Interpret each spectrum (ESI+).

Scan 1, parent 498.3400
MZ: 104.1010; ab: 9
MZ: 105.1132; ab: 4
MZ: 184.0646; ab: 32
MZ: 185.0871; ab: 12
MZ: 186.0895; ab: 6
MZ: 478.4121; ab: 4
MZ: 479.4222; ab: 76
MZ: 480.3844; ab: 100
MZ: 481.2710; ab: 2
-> Best ion formula, uncertain: C27H48NO7+. A better scan would help confirm this. Some main peaks are unassigned, so the spectrum may be mixed. RT = 463 s

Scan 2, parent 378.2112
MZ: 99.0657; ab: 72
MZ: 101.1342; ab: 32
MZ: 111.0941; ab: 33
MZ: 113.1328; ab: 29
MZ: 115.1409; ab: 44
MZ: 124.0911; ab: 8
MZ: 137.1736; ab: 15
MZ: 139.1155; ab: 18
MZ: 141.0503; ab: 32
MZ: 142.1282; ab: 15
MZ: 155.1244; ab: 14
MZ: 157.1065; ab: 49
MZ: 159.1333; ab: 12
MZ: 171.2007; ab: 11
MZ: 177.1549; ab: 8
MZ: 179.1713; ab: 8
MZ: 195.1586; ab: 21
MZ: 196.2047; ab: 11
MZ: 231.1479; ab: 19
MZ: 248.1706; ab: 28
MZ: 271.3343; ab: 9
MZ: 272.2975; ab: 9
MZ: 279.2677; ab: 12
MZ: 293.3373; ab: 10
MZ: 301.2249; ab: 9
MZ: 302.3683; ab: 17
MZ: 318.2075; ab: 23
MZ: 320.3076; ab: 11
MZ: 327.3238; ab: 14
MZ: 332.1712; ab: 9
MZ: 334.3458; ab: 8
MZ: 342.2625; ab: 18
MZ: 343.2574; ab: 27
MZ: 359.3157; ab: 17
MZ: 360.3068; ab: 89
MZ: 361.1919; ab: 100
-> Fragments with one fitting formula: 113.1328 C8H17+, 99.0657 C3H7N4+. RT = 485 s

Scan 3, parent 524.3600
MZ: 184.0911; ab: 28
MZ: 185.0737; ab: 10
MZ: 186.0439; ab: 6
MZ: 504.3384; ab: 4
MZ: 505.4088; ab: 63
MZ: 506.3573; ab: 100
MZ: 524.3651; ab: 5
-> Composition C26H53NO7P+; not identified further. What was isolated is the M+2 isotope of that ion. RT = 469 s

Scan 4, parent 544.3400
MZ: 104.1067; ab: 45; ann: C5H14NO+
MZ: 146.9817; ab: 3
MZ: 485.2634; ab: 100; ann: C25H42O7P+ (C3H9N lost)
MZ: 544.3369; ab: 27; ann: C28H51NO7P+ (precursor)
-> Probably LPC 20:4, C28H50NO7P, as [M+H]+. (p = 0.87). RT = 468 s

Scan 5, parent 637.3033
MZ: 337.0232; ab: 7; ann: C11H15O8P2+
MZ: 393.0858; ab: 15; ann: C15H23O8P2+
MZ: 469.1169; ab: 5; ann: C21H27O8P2+ (C12H24 lost)
MZ: 525.1799; ab: 38; ann: C25H35O8P2+ (C8H16 lost)
MZ: 581.2419; ab: 100; ann: C29H43O8P2+ (C4H8 lost)
MZ: 637.3050; ab: 13; ann: C33H51O8P2+ (precursor)
-> Best ion formula, uncertain: C33H51O8P2+. This ion alone may not settle the call. (p = 0.69). RT = 476 s

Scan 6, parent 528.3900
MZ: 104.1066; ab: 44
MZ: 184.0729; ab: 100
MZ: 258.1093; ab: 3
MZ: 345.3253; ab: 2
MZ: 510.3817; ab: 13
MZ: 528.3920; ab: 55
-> Ranked ion formulas (unconfirmed): C28H55N3O4P+, score 0.11. Precursor loses H2O to 510.3817. Fragments with one fitting formula: 104.1066 C5H14NO+. Often a marker: 104.1066 (choline); isomers are possible. RT = 467 s

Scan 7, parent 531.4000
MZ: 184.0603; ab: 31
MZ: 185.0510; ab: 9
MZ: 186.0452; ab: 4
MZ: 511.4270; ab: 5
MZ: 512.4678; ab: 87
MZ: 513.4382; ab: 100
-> Best ion formula, uncertain: C33H55O5+. A better scan would help confirm this. Some main peaks are unassigned, so the spectrum may be mixed. RT = 467 s

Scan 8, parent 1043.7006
MZ: 104.1067; ab: 56; ann: C5H14NO+
MZ: 124.9996; ab: 3
MZ: 184.0730; ab: 100; ann: C5H15NO4P+
MZ: 258.1095; ab: 3
MZ: 339.2888; ab: 3
MZ: 504.3439; ab: 20
MZ: 522.3546; ab: 100
-> Composition C52H105N2O14P2+; not identified further. Class: Glycerophospholipids. (p = 0.99). RT = 470 s

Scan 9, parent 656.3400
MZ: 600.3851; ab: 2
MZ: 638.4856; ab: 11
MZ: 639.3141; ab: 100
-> Ranked ion formulas (unconfirmed): C36H50NO10+, score 0.58; C37H54NO5S2+, score 0.08. The first would be C36H46O10 as [M+NH4]+. Precursor loses NH3 to 639.3141. RT = 484 s

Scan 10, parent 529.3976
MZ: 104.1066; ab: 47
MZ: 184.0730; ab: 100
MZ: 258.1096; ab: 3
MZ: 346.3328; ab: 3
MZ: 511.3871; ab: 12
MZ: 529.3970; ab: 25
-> Ranked ion formulas (unconfirmed): C32H53N2O4+, score 0.82; C25H58N2O7P+, score 0.15. The first would be C32H52N2O4 as [M+H]+. If C32H53N2O4+: fragments: 511.3871 C32H51N2O3+, 104.1066 C5H14NO+. Precursor loses H2O to 511.3871. RT = 483 s

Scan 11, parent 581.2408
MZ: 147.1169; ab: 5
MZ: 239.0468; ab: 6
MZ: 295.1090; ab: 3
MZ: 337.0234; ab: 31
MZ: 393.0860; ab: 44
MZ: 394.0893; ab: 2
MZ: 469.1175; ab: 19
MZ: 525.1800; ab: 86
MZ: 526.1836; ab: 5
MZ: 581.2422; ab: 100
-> Precursor loses C4H8 to 525.1800. Fragments with one fitting formula: 147.1169 C11H15+. RT = 478 s

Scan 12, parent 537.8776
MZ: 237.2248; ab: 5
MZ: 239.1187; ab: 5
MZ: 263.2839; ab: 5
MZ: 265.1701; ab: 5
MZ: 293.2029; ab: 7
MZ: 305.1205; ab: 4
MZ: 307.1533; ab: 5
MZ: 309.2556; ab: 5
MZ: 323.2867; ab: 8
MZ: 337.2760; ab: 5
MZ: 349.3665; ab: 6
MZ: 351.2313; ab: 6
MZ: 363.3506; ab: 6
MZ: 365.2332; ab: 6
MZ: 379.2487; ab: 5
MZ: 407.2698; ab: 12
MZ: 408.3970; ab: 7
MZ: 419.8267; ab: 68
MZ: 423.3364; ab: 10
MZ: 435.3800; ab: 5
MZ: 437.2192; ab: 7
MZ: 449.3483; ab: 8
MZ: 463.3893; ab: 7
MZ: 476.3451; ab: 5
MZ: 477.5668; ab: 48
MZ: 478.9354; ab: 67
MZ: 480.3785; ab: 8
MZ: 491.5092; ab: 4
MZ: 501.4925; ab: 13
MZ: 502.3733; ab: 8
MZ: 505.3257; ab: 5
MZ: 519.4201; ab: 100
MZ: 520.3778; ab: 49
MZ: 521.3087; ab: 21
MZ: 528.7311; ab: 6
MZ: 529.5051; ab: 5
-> Reads as inorganic or metal-containing ion. A better scan would help confirm this. (p = 0.78). RT = 475 s

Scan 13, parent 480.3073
MZ: 339.3216; ab: 26
MZ: 419.2246; ab: 3
MZ: 462.2973; ab: 100; ann: C23H45NO6P+ (H2O lost)
-> Probably LPE 18:1, C23H46NO7P, as [M+H]+. A better scan would help confirm this. (p = 0.73). RT = 481 s

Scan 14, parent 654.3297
MZ: 99.0075; ab: 3
MZ: 109.0593; ab: 3
MZ: 123.9798; ab: 3
MZ: 175.1820; ab: 2
MZ: 175.1900; ab: 2
MZ: 181.0266; ab: 5; ann: C5H10O5P+
MZ: 184.0727; ab: 18; ann: C5H15NO4P+
MZ: 208.2320; ab: 3
MZ: 313.1194; ab: 7; ann: C15H22O5P+
MZ: 323.7044; ab: 3
MZ: 323.7289; ab: 3
MZ: 326.3083; ab: 3
MZ: 369.1811; ab: 35; ann: C19H30O5P+
MZ: 371.3349; ab: 3
MZ: 393.0887; ab: 5
MZ: 402.0285; ab: 3
MZ: 437.7097; ab: 3
MZ: 452.7455; ab: 3
MZ: 466.9575; ab: 3
MZ: 520.4724; ab: 3
MZ: 525.1760; ab: 19
MZ: 542.2087; ab: 8
MZ: 581.2410; ab: 100; ann: C29H43O8P2+ (C4H11N lost)
MZ: 598.2697; ab: 41; ann: C29H46NO8P2+ (C4H8 lost)
MZ: 615.9186; ab: 3
MZ: 637.3041; ab: 53; ann: C33H51O8P2+ (NH3 lost)
MZ: 654.3290; ab: 38; ann: C33H54NO8P2+ (precursor)
-> Best ion formula, uncertain: C33H54NO8P2+. A better scan would help confirm this. (p = 0.79). RT = 476 s

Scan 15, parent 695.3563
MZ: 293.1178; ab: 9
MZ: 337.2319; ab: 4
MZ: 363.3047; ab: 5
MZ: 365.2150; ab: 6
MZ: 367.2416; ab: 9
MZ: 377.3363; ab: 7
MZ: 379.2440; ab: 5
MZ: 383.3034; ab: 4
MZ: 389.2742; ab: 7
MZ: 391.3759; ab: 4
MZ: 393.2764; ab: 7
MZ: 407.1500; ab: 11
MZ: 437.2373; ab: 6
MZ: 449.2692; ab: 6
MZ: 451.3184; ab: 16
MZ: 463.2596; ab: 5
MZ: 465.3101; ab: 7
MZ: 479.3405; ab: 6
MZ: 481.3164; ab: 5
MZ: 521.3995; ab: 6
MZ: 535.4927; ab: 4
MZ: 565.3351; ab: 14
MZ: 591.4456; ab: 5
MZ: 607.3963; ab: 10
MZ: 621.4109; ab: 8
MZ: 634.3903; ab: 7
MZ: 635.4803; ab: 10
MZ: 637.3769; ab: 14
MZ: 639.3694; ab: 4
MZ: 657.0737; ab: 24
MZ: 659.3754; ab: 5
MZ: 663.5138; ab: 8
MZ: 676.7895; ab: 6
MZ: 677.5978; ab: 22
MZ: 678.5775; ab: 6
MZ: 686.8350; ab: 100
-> Best ion formula, uncertain: C35H57N2O8P2+. This ion alone may not settle the call. RT = 477 s

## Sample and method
Species: Homo sapiens
MS platform: LTQ Velos ETD
Clinical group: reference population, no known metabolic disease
Method: LC-MS/MS lipidomics positive mode
Material: blood plasma
Project: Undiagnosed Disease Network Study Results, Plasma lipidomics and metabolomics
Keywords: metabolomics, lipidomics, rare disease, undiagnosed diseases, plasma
